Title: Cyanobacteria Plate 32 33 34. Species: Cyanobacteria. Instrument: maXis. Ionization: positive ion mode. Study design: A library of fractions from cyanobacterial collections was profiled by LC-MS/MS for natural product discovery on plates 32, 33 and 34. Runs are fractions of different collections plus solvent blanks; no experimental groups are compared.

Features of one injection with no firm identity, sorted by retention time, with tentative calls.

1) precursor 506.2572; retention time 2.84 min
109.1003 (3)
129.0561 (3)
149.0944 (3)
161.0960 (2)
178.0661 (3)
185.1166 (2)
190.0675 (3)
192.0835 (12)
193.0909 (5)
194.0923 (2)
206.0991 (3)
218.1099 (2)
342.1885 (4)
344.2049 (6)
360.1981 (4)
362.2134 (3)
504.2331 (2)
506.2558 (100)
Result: Mass differences fit C6H10O4 to 360.1981, C6H10O5 to 344.2049. Candidate ion formulas, none certain: C27H40NO6S+, score 0.23.

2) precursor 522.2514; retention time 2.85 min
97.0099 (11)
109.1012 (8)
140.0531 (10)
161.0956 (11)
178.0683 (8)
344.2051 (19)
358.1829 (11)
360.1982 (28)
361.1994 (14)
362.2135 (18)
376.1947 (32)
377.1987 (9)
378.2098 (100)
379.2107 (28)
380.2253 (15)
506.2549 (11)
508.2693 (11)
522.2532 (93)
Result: Mass differences fit C6H10O4 to 376.1947, C6H10O5 to 360.1982. Fragments with one fitting formula: 109.1012 C8H13+. Candidate ion formulas, none certain: C27H40NO7S+, score 0.52. The first would be C27H39NO7S as [M+H]+.

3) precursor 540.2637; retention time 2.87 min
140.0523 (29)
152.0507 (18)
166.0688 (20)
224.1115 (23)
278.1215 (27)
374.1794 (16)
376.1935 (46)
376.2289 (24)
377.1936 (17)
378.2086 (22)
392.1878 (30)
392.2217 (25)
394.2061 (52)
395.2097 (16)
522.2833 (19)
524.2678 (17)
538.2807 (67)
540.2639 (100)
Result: Mass differences fit C6H10O4 to 394.2061, C6H10O5 to 378.2086.

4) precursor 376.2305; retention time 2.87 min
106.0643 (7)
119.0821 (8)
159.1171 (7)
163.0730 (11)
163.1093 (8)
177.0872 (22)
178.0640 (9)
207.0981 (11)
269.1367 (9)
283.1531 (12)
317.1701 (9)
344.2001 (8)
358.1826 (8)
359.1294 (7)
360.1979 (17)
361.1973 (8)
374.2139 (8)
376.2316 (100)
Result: Fragments with one fitting formula: 159.1171 C12H15+.

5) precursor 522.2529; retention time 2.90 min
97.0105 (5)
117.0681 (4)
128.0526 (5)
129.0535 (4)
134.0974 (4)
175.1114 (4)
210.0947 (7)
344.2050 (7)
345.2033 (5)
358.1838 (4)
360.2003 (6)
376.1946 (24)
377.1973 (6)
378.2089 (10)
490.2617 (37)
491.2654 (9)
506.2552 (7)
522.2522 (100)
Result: Mass differences fit C6H10O4 to 376.1946, C6H10O5 to 360.2003. Fragments with one fitting formula: 134.0974 C9H12N+.

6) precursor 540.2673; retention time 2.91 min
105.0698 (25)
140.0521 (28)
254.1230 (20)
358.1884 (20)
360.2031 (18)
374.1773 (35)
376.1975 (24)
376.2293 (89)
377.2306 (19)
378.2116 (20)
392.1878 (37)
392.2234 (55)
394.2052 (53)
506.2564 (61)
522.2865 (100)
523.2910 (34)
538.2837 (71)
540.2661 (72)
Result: Mass differences fit C6H10O5 to 378.2116, C6H12O6 to 360.2031. Fragments with one fitting formula: 105.0698 C8H9+.

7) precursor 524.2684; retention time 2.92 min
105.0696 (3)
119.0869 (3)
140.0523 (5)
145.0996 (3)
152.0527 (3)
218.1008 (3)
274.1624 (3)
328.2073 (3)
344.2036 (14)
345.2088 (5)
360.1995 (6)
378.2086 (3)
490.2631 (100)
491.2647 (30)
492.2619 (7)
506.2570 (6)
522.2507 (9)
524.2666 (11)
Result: Mass differences fit C6H12O6 to 344.2036. Tentative composition C27H42NO7S+. This scan alone may not settle the call.

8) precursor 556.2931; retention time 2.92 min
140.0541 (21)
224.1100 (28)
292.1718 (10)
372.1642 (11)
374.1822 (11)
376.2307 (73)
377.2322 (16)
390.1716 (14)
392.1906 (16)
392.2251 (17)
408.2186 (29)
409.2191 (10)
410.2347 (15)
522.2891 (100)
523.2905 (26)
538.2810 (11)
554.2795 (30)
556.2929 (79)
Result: Mass differences fit H2O to 538.2810, C6H10O4 to 410.2347, C6H12O6 to 376.2307.

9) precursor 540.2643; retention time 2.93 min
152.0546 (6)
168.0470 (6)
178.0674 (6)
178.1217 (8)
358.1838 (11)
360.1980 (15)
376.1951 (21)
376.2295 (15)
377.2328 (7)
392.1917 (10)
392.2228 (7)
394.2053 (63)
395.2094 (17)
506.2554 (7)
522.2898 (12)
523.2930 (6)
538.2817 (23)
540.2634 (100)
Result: Mass differences fit C6H10O4 to 394.2053, C6H12O6 to 360.1980.

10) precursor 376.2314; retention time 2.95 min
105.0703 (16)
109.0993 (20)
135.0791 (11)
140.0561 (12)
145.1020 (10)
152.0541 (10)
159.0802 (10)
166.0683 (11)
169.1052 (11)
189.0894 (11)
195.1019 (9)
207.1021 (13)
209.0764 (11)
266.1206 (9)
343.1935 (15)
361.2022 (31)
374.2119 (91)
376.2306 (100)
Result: Fragments with one fitting formula: 145.1020 C11H13+, 105.0703 C8H9+.

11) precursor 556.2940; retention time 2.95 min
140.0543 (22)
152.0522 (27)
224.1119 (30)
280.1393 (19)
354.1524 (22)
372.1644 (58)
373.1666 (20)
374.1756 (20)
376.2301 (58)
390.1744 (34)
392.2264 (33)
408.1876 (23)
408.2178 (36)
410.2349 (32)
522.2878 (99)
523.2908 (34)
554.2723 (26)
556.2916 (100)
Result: Mass differences fit C6H10O4 to 410.2349, C6H12O6 to 376.2301.

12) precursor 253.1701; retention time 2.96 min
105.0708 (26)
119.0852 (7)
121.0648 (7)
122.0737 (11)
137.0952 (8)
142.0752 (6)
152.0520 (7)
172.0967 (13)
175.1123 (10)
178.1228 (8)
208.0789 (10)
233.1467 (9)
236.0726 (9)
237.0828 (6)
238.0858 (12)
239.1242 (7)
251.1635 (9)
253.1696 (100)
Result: Tentative composition C17H21N2+. This scan alone may not settle the call.

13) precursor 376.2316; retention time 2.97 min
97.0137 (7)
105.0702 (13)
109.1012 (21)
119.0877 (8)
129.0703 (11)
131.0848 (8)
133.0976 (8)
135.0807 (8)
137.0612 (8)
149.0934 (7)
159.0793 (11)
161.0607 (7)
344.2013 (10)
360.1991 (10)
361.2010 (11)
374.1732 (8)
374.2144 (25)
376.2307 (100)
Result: Fragments with one fitting formula: 131.0848 C10H11+, 129.0703 C10H9+, 109.1012 C8H13+, 105.0702 C8H9+. Candidate ion formulas, none certain: C16H35NNaO7+, score 0.70. The first would be C16H35NO7 as [M+Na]+.

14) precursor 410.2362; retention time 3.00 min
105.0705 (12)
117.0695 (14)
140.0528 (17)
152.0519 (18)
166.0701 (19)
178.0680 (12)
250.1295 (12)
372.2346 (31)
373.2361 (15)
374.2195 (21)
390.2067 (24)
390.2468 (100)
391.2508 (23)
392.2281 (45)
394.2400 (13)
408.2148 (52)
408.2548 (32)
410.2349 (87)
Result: Tentative composition C22H36NO4S+. This scan alone may not settle the call.

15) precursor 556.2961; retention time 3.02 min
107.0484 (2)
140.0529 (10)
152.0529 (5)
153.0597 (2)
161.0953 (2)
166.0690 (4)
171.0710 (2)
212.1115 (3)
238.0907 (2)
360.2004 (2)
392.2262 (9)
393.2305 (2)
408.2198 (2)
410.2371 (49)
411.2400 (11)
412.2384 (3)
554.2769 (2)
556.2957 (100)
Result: Mass differences fit C6H10O4 to 410.2371. Candidate ion formulas, none certain: C28H46NO8S+, score 0.14.

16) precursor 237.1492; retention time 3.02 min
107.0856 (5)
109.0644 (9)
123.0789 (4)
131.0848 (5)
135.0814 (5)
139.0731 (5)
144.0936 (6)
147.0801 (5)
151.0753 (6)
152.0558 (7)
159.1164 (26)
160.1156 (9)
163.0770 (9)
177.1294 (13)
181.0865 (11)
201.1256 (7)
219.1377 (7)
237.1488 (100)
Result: Mass differences fit H2O to 219.1377, C4H8 to 181.0865. Ion C14H21O3+, likely [M+H]+ of C14H20O3; structure open. (p = 0.84)

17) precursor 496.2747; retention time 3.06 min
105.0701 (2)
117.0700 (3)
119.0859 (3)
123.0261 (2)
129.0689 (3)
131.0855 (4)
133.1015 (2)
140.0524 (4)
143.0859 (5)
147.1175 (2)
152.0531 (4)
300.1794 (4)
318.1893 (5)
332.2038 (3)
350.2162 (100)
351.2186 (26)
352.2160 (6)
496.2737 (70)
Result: Mass differences fit C6H10O4 to 350.2162. Candidate ion formulas, none certain: C26H42NO6S+, score 0.27.

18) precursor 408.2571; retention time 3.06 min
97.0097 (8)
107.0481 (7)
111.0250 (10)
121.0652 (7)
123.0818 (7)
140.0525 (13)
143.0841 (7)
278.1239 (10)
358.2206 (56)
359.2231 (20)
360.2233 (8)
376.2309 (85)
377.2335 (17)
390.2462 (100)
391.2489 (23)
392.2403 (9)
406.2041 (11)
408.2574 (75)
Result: Mass differences fit H2O to 390.2462, CH4O to 376.2309. Tentative composition C23H38NO3S+. This ion alone may not settle the call. (p = 0.54)

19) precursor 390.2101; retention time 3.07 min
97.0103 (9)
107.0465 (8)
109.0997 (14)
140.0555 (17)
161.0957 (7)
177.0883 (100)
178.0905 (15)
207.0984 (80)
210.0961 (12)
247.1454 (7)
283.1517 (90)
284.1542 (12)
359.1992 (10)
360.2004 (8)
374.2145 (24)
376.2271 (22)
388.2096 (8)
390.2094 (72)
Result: Tentative composition C22H32NO3S+. This ion alone may not settle the call. Much of the strong signal is not assigned to this ion.

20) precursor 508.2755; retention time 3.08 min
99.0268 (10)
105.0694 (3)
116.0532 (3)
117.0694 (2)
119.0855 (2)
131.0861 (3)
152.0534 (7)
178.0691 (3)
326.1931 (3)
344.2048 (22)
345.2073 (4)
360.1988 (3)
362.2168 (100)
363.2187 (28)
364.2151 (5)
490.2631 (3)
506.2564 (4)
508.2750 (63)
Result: Mass differences fit C6H10O4 to 362.2168. Ion C27H42NO6S+, likely [M+H]+ of C27H41NO6S; structure open. (p = 0.75)

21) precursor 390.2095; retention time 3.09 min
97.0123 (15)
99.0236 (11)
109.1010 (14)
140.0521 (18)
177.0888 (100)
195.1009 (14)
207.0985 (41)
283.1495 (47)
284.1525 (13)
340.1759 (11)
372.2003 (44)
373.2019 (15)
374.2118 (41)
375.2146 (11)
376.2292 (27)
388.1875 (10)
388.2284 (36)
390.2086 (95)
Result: Fragments with one fitting formula: 109.1010 C8H13+.

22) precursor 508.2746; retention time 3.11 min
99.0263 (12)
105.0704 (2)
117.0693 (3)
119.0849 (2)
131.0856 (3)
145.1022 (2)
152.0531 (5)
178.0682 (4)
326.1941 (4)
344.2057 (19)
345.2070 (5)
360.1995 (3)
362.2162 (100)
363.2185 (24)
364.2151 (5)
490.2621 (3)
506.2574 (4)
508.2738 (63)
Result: Mass differences fit C6H10O4 to 362.2162. Ion C27H42NO6S+, likely [M+H]+ of C27H41NO6S; structure open. (p = 0.75)

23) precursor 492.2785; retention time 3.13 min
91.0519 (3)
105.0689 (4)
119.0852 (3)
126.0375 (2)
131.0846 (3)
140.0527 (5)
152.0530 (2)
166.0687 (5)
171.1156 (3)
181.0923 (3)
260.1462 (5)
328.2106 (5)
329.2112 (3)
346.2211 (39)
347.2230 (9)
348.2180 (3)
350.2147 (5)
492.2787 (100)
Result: Mass differences fit C6H10O4 to 346.2211. Tentative composition C27H42NO5S+. (p = 0.81)

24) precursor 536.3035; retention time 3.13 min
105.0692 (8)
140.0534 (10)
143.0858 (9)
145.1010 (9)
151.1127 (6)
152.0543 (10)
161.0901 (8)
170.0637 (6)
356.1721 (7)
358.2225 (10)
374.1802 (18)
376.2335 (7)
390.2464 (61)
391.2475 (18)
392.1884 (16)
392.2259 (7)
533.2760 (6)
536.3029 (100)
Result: Mass differences fit C6H10O4 to 390.2464. Fragments with one fitting formula: 151.1127 C10H15O+, 145.1010 C11H13+, 143.0858 C11H11+, 105.0692 C8H9+.

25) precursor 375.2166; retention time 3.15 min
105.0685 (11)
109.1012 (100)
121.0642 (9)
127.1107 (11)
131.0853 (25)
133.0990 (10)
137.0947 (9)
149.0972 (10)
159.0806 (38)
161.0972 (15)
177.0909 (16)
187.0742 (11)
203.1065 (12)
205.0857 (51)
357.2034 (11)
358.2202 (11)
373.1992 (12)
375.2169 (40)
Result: Ion C22H31O5+, likely [M+H]+ of C22H30O5; structure open. (p = 0.85)
